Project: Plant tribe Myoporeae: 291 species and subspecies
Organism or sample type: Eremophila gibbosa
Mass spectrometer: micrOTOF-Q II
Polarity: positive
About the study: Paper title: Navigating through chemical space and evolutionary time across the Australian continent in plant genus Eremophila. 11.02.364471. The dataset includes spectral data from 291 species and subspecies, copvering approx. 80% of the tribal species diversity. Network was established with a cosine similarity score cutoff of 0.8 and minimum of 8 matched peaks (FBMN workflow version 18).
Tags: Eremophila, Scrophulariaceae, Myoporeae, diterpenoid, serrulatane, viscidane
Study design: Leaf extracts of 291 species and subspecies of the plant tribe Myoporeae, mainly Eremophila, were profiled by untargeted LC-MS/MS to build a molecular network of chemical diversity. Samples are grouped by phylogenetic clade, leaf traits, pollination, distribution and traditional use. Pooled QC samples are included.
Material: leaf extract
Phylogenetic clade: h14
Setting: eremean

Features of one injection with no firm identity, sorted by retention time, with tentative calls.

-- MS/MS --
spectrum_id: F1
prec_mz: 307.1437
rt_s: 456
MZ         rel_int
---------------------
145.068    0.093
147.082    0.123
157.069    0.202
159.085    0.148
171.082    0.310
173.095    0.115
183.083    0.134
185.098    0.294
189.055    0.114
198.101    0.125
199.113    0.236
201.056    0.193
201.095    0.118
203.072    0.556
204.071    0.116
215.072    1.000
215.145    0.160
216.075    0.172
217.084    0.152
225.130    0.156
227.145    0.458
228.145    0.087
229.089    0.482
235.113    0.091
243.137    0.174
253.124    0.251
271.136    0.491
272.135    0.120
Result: Probably not a sample metabolite as such: calcium adduct ion, CaC15H25NO3+. (p = 0.63)

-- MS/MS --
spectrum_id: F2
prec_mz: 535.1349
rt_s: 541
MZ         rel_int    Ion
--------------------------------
85.025     0.053
109.026    0.050
127.041    0.122      C6H7O3+
145.049    0.049      C6H9O4+
159.033    0.035
183.029    0.044      C8H7O5+
231.046    0.041
287.092    1.000      C16H15O5+
288.097    0.120
Result: Tentative composition C25H27O13+. (p = 0.54).
Candidates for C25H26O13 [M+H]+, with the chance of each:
COc1ccc(C2=COc3cc(OC4OC(COC(=O)CC(=O)O)C(O)C(O)C4O)cc(O)c3C2O)cc1 0.12
not listed 0.88

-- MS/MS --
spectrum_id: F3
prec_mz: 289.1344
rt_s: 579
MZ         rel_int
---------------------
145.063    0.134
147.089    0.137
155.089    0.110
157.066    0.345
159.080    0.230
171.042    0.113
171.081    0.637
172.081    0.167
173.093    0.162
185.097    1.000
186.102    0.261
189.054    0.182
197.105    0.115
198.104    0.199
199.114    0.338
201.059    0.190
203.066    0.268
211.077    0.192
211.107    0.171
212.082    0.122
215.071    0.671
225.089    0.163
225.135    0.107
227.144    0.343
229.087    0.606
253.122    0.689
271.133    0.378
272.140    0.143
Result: Probably not a sample metabolite as such: calcium adduct ion, CaC15H23NO2+. (p = 0.55)

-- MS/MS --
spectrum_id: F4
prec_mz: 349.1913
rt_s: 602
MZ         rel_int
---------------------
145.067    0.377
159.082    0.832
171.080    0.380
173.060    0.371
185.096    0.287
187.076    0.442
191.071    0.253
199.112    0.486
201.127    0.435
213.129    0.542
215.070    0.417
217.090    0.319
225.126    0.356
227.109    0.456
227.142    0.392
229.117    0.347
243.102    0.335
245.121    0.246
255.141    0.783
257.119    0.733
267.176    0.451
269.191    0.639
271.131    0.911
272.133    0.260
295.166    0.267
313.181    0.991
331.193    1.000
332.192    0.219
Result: Probably not a sample metabolite as such: calcium adduct ion, CaC16H32NO3Na+. (p = 0.52)
